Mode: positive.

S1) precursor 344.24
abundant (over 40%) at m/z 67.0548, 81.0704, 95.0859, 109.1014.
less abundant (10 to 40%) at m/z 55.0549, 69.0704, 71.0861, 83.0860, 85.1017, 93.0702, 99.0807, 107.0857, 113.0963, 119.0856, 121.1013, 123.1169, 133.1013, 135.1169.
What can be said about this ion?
By mass alone: 133.1013 C10H13+, 119.0856 C9H11+, 113.0963 C7H13O+, 109.1014 C8H13+, 107.0857 C8H11+, 99.0807 C6H11O+, 95.0859 C7H11+, 93.0702 C7H9+, 85.1017 C6H13+, 83.0860 C6H11+, 81.0704 C6H9+, 71.0861 C5H11+, 69.0704 C5H9+, 67.0548 C5H7+. Observed at 6.7 min.

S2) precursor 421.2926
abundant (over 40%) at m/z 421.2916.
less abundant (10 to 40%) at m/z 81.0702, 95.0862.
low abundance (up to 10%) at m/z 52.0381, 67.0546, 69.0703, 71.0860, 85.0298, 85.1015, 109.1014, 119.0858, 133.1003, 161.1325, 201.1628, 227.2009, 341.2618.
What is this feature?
By mass alone: 161.1325 C12H17+, 119.0858 C9H11+, 109.1014 C8H13+, 95.0862 C7H11+, 85.1015 C6H13+, 81.0702 C6H9+, 71.0860 C5H11+, 69.0703 C5H9+, 67.0546 C5H7+. Observed at 6.4 min.

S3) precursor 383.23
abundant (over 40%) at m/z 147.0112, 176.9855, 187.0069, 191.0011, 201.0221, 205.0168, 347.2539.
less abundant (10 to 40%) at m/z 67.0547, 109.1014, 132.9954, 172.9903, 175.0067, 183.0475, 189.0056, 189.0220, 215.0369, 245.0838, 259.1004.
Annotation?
Probably not a sample metabolite as such: calcium adduct ion, CaC14H37N3O6+. Observed at 6.7 min.

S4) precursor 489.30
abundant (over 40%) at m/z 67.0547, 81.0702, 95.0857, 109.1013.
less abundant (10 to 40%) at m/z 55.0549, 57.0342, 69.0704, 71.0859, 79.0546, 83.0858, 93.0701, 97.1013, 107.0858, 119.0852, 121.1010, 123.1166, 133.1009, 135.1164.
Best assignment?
By mass alone: 133.1009 C10H13+, 119.0852 C9H11+, 109.1013 C8H13+, 107.0858 C8H11+, 97.1013 C7H13+, 95.0857 C7H11+, 93.0701 C7H9+, 83.0858 C6H11+, 81.0702 C6H9+, 79.0546 C6H7+, 71.0859 C5H11+, 69.0704 C5H9+, 67.0547 C5H7+. Observed at 6.5 min.

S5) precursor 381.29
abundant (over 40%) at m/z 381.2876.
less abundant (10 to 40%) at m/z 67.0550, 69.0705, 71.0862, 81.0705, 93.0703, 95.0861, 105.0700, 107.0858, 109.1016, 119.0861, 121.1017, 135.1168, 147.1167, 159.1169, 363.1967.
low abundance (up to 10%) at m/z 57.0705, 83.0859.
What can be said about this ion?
By mass alone: 159.1169 C12H15+, 147.1167 C11H15+, 119.0861 C9H11+, 109.1016 C8H13+, 107.0858 C8H11+, 105.0700 C8H9+, 95.0861 C7H11+, 93.0703 C7H9+, 83.0859 C6H11+, 81.0705 C6H9+, 71.0862 C5H11+, 69.0705 C5H9+, 57.0705 C4H9+. Observed at 6.6 min.

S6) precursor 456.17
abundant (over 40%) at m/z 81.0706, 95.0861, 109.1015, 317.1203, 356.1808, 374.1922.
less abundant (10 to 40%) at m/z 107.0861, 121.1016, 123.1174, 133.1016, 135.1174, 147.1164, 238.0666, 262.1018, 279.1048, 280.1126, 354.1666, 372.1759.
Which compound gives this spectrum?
By mass alone: 133.1016 C10H13+, 109.1015 C8H13+, 107.0861 C8H11+, 95.0861 C7H11+. Observed at 6.7 min.

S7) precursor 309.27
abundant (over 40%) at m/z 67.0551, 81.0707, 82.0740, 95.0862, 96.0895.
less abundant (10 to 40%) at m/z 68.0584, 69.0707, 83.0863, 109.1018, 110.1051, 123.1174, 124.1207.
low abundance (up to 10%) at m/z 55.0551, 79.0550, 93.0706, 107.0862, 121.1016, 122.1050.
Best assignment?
By mass alone: 109.1018 C8H13+, 107.0862 C8H11+, 95.0862 C7H11+, 93.0706 C7H9+. Observed at 6.6 min.

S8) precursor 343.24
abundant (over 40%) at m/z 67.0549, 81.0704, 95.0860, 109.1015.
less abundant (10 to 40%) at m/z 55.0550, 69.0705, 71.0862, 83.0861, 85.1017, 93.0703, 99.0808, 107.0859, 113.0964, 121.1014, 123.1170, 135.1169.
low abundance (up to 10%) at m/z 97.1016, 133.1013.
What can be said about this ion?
By mass alone: 133.1013 C10H13+, 113.0964 C7H13O+, 109.1015 C8H13+, 107.0859 C8H11+, 99.0808 C6H11O+, 97.1016 C7H13+, 95.0860 C7H11+, 93.0703 C7H9+, 85.1017 C6H13+, 83.0861 C6H11+, 81.0704 C6H9+, 71.0862 C5H11+, 69.0705 C5H9+, 67.0549 C5H7+. Observed at 6.6 min.

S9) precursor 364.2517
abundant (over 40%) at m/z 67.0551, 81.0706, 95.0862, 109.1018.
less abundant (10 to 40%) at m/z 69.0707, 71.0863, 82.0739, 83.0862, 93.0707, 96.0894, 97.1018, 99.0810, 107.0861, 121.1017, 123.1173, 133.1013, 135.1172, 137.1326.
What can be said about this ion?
By mass alone: 137.1326 C10H17+, 133.1013 C10H13+, 109.1018 C8H13+, 107.0861 C8H11+, 99.0810 C6H11O+, 97.1018 C7H13+, 95.0862 C7H11+, 83.0862 C6H11+. Observed at 6.6 min.

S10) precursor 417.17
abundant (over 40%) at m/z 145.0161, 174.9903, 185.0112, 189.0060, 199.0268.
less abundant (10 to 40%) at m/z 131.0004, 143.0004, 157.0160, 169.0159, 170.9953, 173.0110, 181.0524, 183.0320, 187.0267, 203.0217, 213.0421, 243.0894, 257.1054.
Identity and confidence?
Unknown. Observed at 6.6 min.

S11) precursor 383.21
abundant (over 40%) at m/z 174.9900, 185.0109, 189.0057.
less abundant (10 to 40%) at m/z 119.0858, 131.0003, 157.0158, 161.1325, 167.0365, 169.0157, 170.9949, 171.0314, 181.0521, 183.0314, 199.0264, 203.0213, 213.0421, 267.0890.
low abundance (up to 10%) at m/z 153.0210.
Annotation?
By mass alone: 161.1325 C12H17+, 119.0858 C9H11+. Observed at 6.6 min.

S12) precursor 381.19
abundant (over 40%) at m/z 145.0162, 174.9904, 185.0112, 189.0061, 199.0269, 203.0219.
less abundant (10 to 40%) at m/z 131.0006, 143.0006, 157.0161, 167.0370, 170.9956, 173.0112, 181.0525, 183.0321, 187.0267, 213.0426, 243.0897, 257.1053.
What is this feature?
No confident match or formula. Observed at 6.7 min.

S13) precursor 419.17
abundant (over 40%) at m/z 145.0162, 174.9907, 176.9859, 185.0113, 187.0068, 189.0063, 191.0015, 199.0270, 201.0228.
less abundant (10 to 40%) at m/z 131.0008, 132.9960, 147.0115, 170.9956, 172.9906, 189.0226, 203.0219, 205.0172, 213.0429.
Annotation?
Probably not a sample metabolite as such: calcium adduct ion, CaC16H31N2O8+. Observed at 6.6 min.

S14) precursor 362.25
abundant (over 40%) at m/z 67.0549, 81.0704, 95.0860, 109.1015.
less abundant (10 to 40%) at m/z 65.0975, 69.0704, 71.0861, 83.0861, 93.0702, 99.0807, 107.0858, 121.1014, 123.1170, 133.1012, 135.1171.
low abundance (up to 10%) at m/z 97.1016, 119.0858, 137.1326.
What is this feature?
By mass alone: 137.1326 C10H17+, 133.1012 C10H13+, 119.0858 C9H11+, 109.1015 C8H13+, 107.0858 C8H11+, 99.0807 C6H11O+, 97.1016 C7H13+, 95.0860 C7H11+, 93.0702 C7H9+, 83.0861 C6H11+, 81.0704 C6H9+, 71.0861 C5H11+, 69.0704 C5H9+, 67.0549 C5H7+. Observed at 6.7 min.

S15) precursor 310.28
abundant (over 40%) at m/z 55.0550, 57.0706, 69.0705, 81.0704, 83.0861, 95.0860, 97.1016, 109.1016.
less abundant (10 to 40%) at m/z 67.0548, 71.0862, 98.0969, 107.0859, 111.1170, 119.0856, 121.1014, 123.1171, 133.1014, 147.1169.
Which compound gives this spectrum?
By mass alone: 109.1016 C8H13+, 107.0859 C8H11+, 98.0969 C6H12N+, 97.1016 C7H13+, 95.0860 C7H11+, 83.0861 C6H11+, 81.0704 C6H9+, 71.0862 C5H11+, 69.0705 C5H9+, 67.0548 C5H7+. Observed at 6.6 min.

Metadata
Organism or sample type: Euphorbiaceae
MS platform: Q-Exactive Plus
Preparation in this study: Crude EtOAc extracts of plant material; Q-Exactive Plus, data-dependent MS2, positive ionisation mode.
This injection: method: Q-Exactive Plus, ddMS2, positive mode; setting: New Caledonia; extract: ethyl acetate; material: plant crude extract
Data set: New Caledonian Euphorbiaceae part1
